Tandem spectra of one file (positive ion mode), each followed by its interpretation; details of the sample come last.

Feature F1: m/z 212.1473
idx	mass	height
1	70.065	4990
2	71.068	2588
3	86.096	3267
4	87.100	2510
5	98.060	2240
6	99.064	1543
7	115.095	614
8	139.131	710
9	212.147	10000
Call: Likely formula C11H18N2O2 ([M+H]+, ion C11H19N2O2+). Likely class: Carboxylic acids and derivatives. What was isolated is the M+1 isotope of that ion. (p = 0.87).

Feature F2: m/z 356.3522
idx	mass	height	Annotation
1	55.054	1324	C4H7+
2	69.070	963	C5H9+
3	70.065	1404	C4H8N+
4	88.076	1943	C4H10NO+
5	106.086	775	C4H12NO2+
6	356.352	10000	precursor
Call: [M+H]+ of C22H45NO2; a weak lead is n-oleyldiethanolamine, CCCCCCCCC=CCCCCCCCCN(CCO)CCO or something close to it. (p = 0.70).
Structure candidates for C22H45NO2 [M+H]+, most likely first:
- n-oleyldiethanolamine, CCCCCCCCC=CCCCCCCCCN(CCO)CCO (0.70)
- not listed (0.30)

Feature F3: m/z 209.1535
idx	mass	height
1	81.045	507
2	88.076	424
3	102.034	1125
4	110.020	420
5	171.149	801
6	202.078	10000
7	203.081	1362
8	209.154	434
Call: No confident match or formula.

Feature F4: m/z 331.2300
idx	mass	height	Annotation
1	55.054	6147	C4H7+
2	67.054	9429	C5H7+
3	69.070	5869	C5H9+
4	81.070	10000	C6H9+
5	87.026	8257	C4H7S+
6	95.086	7446	C7H11+
7	295.209	5557	C18H31OS+ (2 H2O lost)
8	313.219	7427	C18H33O2S+ (H2O lost)
Call: Likely formula C18H34O3S ([M+H]+, ion C18H35O3S+). A better scan would help confirm this. (p = 0.76).

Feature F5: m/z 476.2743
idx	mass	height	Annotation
1	415.222	2072	C19H37NaO6P+ (C2H7NO lost)
2	433.232	10000	C19H39NaO7P+ (C2H5N lost)
3	476.274	5010	precursor
Call: Tentatively the lipid LPE 16:0 (C21H44NO7P, [M+Na]+). (p = 0.51).

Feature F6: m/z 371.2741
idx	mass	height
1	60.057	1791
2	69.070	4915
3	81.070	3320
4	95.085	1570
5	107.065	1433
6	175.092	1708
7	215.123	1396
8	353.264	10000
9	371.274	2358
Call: Mass differences fit H2O to 353.264. Low-mass fragments fit 95.085 C7H11+, 81.070 C6H9+, 69.070 C5H9+.

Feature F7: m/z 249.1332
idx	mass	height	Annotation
1	55.018	402	C3H3O+
2	99.044	10000	C5H7O2+
Call: Likely formula C11H20O6 ([M+H]+, ion C11H21O6+). (p = 0.99).
Structure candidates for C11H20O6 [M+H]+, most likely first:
- 2-[2-[2-(2-hydroxyethoxy)ethoxy]ethoxy]ethyl prop-2-enoate, C=CC(=O)OCCOCCOCCOCCO (0.49)
- C=CC(=O)OCCOC(C)C(CO)(CO)CO (0.07)
- not listed (0.44)

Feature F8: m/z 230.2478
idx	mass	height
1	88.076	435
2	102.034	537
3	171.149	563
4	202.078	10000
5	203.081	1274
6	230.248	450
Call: No annotation.

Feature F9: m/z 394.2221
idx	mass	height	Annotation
1	107.049	1213	C7H7O+
2	135.081	10000	C9H11O+
3	209.117	8208	C12H17O3+ (*C(C)(C)c1ccc(OCC(O)CO)cc1)
Call: Best structure, with high confidence: Bisphenol A bis(2,3-dihydroxypropyl) ether, CC(C)(c1ccc(OCC(O)CO)cc1)c1ccc(OCC(O)CO)cc1 (C21H28O6, [M+NH4]+). Likely class: Benzene and substituted derivatives. (p = 0.93).
Structure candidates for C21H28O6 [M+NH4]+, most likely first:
- Bisphenol A bis(2,3-dihydroxypropyl) ether, CC(C)(c1ccc(OCC(O)CO)cc1)c1ccc(OCC(O)CO)cc1 (0.93)
- not listed (0.07)

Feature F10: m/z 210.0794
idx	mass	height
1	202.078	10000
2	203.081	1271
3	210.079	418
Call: Ion formula C7H16NO4S+; adduct and structure open. A better scan would help confirm this. Some main peaks are unassigned, so the spectrum may be mixed.

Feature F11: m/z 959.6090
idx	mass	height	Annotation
1	308.295	1083	C20H38NO+
2	339.289	6748	C21H39O3+
3	419.255	734	C21H40O6P+
4	462.298	4128	C23H45NO6P+
5	480.308	10000	C23H47NO7P+
Call: Tentative composition C46H93N2O14P2+. Likely class: Glycerophospholipids. (p = 0.77).

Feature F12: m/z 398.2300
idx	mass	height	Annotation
1	57.070	600	C4H9+
2	257.211	10000	C15H29O3+
3	398.230	955	precursor
Call: Ion formula C17H37NO7P+; adduct and structure open. Likely class: Glycerophospholipids. (p = 1.00).

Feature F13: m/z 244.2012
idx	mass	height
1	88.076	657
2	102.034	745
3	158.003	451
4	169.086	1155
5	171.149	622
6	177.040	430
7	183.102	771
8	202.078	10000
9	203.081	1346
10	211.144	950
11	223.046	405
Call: Low-mass fragments fit 171.149 C9H19N2O+, 88.076 C4H10NO+.

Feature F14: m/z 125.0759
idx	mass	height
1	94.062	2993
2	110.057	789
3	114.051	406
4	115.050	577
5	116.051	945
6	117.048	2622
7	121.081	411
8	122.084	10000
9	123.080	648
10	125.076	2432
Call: Unknown.

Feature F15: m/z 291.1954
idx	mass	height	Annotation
1	233.154	2284	C15H21O2+ (C3H6O lost)
2	249.185	10000	C16H25O2+ (C2H2O lost)
3	291.195	4268	precursor
Call: Ion formula C18H27O3+; adduct and structure open. (p = 1.00).
